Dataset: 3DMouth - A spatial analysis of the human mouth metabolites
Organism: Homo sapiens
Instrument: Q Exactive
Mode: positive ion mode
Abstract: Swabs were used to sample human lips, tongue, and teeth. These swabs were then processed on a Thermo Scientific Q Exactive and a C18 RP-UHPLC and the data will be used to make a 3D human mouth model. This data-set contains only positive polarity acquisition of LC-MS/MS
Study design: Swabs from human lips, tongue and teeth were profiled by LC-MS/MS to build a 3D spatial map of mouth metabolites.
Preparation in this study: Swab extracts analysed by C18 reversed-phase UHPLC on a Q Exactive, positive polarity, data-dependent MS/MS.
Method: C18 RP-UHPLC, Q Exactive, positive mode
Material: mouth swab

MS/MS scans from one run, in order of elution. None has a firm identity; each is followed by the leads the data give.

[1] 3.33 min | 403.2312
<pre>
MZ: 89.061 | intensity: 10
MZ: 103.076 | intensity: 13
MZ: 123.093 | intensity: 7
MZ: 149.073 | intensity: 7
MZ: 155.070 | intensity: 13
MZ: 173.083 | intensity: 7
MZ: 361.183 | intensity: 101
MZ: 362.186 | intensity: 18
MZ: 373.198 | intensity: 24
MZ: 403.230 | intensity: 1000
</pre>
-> Likely formula C18H36O8 ([M+Na]+, ion C18H36NaO8+). Another ion of the same compound would help confirm this. Confidence 0.84.
Fragment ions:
103.076 = C5H11O2+
361.183 = C15H30NaO8+ (loss of C3H6)
403.230 = precursor

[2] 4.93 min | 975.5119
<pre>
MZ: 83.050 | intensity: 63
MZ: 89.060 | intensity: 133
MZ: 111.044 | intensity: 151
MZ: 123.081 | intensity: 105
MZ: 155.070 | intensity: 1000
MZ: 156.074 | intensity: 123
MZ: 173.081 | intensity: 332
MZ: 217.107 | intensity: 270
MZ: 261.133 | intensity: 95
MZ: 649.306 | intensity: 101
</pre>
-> Low-mass fragments fit 111.044 C6H7O2+, 89.060 C4H9O2+, 83.050 C5H7O+.

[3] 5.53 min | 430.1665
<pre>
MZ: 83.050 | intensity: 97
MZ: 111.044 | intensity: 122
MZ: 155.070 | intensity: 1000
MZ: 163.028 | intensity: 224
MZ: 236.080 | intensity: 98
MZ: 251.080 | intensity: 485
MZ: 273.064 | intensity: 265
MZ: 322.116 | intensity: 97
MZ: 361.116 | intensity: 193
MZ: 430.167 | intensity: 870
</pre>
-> Low-mass fragments fit 111.044 C6H7O2+, 83.050 C5H7O+.

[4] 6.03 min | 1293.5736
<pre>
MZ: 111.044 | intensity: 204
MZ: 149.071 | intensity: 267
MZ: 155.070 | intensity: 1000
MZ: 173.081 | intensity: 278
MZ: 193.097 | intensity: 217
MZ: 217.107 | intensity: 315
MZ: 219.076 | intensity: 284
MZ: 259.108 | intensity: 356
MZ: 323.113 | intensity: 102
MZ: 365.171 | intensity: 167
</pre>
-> Low-mass fragments fit 111.044 C6H7O2+.

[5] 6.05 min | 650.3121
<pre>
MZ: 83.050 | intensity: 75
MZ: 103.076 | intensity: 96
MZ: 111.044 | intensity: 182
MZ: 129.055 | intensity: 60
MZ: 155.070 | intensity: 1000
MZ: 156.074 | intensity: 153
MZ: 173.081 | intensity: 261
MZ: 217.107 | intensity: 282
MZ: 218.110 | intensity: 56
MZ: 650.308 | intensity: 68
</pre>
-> Low-mass fragments fit 103.076 C5H11O2+, 83.050 C5H7O+.

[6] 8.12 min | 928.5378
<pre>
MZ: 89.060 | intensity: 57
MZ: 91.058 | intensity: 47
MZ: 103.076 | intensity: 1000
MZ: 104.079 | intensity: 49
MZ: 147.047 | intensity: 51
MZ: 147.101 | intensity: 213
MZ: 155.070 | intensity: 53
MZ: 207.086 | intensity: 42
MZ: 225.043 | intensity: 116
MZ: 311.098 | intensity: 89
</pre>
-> Low-mass fragments fit 103.076 C5H11O2+, 89.060 C4H9O2+.

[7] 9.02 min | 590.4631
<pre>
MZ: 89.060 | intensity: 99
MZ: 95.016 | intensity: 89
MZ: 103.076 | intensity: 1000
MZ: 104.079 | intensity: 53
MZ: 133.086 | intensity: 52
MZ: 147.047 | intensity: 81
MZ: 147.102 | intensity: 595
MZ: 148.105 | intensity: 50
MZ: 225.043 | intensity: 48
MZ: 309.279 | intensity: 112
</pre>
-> Tentative formulas, best first: C32H64NO8+ 0.51. Assuming C32H64NO8+: peaks explained: 309.279 C20H37O2+, 147.102 C7H15O3+, 103.076 C5H11O2+.

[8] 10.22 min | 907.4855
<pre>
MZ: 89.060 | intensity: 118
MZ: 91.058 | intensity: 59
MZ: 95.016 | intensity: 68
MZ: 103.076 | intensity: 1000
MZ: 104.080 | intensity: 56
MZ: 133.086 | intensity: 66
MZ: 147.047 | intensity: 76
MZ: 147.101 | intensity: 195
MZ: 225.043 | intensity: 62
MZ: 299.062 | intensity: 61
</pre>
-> Low-mass fragments fit 103.076 C5H11O2+, 89.060 C4H9O2+.

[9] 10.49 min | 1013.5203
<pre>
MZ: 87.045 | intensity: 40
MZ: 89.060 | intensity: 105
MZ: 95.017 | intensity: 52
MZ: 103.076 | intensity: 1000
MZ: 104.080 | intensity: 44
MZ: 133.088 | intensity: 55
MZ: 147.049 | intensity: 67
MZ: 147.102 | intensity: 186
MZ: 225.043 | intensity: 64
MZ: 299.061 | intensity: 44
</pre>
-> Low-mass fragments fit 103.076 C5H11O2+, 89.060 C4H9O2+.

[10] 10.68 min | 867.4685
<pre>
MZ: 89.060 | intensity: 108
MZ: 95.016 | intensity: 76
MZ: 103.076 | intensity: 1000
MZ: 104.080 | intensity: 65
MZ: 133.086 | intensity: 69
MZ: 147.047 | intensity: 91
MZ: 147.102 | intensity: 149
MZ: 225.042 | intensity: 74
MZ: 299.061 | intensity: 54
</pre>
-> Low-mass fragments fit 103.076 C5H11O2+, 89.060 C4H9O2+.

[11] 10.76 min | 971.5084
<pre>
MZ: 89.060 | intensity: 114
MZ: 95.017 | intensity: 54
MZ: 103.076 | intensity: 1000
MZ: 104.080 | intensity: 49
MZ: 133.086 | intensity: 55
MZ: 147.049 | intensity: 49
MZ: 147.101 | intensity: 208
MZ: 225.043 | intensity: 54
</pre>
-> Low-mass fragments fit 103.076 C5H11O2+, 89.060 C4H9O2+.

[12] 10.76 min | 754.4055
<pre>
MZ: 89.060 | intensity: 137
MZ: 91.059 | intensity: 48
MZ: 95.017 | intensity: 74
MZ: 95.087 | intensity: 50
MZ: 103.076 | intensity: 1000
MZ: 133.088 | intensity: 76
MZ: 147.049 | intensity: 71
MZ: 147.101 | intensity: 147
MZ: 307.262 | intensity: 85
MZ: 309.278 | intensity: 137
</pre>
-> Low-mass fragments fit 103.076 C5H11O2+, 89.060 C4H9O2+.
